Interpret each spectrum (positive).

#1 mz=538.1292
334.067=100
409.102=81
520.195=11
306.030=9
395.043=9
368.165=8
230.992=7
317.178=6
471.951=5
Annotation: Ranked ion formulas (unconfirmed): C29H25NNaO6S+ (score 0.12, explains 81%). The spectrum may be mixed. It comes off at 25.0 min. CE 35.

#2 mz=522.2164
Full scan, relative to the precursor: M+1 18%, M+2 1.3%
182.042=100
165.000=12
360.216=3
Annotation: Ranked ion formulas (unconfirmed): C26H36NO8S+ (score 0.15, explains 84%). It comes off at 24.3 min. CE 35.

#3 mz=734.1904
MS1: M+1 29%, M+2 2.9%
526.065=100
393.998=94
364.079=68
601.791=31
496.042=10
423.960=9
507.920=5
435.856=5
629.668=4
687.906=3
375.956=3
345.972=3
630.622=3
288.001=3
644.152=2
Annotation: Ranked ion formulas (unconfirmed): C37H36NO13S+ (score 0.53, explains 70%). If C37H36NO13S+: peaks explained: 526.065 C21H20NO13S+, 364.079 C24H14NOS+. It comes off at 22.9 min. CE 35.

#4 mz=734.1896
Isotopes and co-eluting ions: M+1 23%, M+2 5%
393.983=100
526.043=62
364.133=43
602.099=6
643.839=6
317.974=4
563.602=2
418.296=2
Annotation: Ranked ion formulas (unconfirmed): C26H41NO21P+ (score 0.79, explains 84%). If right, neutral C26H40NO21P, [M+H]+. If C26H41NO21P+: fragment formulas: 526.043 C13H21NO19P+, 364.133 C25H18NO2+. It comes off at 22.4 min. CE 35.

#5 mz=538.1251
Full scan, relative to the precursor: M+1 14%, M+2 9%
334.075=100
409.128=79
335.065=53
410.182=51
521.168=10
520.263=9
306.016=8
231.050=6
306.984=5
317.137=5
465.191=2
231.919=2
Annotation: Ranked ion formulas (unconfirmed): C21H29KN3O9S+ (score 0.24, explains 86%). It comes off at 24.1 min. CE 35.

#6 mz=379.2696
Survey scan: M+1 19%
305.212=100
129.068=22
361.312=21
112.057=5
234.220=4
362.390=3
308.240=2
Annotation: Ranked ion formulas (unconfirmed): C19H39O7+ (score 0.36, explains 34%); C20H35N4O3+ (score 0.25, explains 34%). It comes off at 25.3 min. CE 35.

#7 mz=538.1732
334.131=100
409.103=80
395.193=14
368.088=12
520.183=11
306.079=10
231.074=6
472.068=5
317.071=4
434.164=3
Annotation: Likely multiply charged ion. Another ion of the same compound would help confirm this. Confidence 0.90. The spectrum may be mixed. It comes off at 25.0 min. CE 35.

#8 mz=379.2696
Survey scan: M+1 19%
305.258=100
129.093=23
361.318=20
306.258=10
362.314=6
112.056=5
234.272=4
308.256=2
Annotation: Ranked ion formulas (unconfirmed): C20H35N4O3+ (score 0.15, explains 34%). It comes off at 25.3 min. CE 35.

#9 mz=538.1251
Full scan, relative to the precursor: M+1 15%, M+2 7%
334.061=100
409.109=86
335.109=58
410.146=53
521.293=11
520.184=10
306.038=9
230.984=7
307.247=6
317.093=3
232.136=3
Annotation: Ranked ion formulas (unconfirmed): C21H29KN3O9S+ (score 0.20, explains 83%). It comes off at 24.1 min. CE 35.

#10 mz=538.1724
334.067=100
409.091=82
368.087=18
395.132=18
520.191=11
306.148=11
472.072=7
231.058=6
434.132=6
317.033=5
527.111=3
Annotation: Likely multiply charged ion. Another ion of the same compound would help confirm this. Confidence 0.90. The spectrum may be mixed. It comes off at 24.9 min. CE 35.

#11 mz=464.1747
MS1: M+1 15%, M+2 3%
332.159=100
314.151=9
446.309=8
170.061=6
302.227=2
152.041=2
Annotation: Not annotated. It comes off at 23.4 min. CE 35.

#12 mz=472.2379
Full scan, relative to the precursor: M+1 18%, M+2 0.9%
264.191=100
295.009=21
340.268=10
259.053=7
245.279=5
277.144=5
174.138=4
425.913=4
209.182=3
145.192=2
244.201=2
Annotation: Not annotated. It comes off at 22.6 min. CE 35.

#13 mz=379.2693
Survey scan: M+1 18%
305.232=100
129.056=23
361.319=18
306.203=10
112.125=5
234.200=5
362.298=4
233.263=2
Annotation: Ranked ion formulas (unconfirmed): C19H39O7+ (score 0.41, explains 51%). It comes off at 25.4 min. CE 35.

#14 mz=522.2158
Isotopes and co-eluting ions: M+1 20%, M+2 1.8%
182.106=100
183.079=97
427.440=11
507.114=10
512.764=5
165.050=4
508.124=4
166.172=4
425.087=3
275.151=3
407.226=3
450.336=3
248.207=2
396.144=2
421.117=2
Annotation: Unknown. It comes off at 24.1 min. CE 35.

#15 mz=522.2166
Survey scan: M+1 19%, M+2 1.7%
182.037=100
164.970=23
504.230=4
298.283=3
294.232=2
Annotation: Unknown. It comes off at 24.3 min. CE 35.

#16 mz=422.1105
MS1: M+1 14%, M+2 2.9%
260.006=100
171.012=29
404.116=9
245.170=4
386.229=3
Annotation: Ranked ion formulas (unconfirmed): C18H21N3O7P+ (score 0.50, explains 66%). It comes off at 25.5 min. CE 35.

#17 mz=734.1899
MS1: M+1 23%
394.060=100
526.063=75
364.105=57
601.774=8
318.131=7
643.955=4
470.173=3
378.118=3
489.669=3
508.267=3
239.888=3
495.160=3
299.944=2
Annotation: Ranked ion formulas (unconfirmed): C37H36NO13S+ (score 0.53, explains 75%). If C37H36NO13S+: main product ions: 394.060 C17H16NO8S+, 364.105 C14H22NO8S+. It comes off at 22.5 min. CE 35.

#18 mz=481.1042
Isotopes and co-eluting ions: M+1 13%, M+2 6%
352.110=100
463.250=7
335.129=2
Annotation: Ranked ion formulas (unconfirmed): C13H26N2O15P+ (score 0.21, explains 84%); C22H22N2NaO7S+ (score 0.13, explains 84%). It comes off at 24.3 min. CE 35.

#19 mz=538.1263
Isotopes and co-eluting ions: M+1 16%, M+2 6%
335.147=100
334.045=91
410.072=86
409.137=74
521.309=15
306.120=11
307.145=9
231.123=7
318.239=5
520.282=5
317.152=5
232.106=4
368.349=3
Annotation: Unassigned. It comes off at 25.3 min. CE 35.

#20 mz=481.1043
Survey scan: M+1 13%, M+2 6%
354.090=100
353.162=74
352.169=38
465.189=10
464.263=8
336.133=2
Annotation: No annotation. It comes off at 24.2 min. CE 35.

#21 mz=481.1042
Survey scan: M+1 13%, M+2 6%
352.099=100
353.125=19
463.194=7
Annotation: Ranked ion formulas (unconfirmed): C19H26KN2O8S+ (score 0.14, explains 76%); C22H22N2NaO7S+ (score 0.12, explains 76%). It comes off at 24.6 min. CE 35.

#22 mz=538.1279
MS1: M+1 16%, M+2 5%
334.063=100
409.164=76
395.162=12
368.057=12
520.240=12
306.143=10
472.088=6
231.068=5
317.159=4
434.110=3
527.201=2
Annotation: Ranked ion formulas (unconfirmed): C26H24N3O8S+ (score 0.17, explains 75%). It comes off at 24.9 min. CE 35.

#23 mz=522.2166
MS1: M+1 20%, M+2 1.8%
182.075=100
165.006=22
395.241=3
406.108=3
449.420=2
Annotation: No confident match or formula. It comes off at 23.9 min. CE 35.

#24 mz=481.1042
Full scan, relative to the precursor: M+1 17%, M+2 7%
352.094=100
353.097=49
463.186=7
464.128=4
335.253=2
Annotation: Ranked ion formulas (unconfirmed): C22H22N2NaO7S+ (score 0.09, explains 73%). It comes off at 24.1 min. CE 35.

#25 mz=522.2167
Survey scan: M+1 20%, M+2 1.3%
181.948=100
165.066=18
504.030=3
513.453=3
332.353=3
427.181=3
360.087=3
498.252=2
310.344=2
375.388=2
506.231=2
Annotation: Ranked ion formulas (unconfirmed): C18H42N3O8P2S+ (score 0.15, explains 60%). It comes off at 23.8 min. CE 35.

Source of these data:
Listed for the study as a whole: Petroselinum crispum, blank sample
Acquired on: LTQ-FT (Thermo Fisher Scientific)
Sample: tissue: root; organism: Petroselinum crispum; treatment: cultivation shelf grown; cultivar: Paramount
Title: LC-MS analysis of parsley
